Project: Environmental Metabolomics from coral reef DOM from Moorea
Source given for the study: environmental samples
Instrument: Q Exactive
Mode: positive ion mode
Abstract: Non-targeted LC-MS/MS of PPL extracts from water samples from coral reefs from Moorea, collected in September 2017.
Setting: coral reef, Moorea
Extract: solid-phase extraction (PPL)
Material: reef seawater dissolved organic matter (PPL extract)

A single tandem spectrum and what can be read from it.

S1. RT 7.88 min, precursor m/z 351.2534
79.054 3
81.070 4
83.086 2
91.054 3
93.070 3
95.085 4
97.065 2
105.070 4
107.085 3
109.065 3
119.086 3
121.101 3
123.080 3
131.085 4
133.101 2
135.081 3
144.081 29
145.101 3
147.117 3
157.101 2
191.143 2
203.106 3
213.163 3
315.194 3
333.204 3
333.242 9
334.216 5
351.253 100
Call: Precursor loses H2O to 333.242. Likely formula C21H34O4 ([M+H]+, ion C21H35O4+).
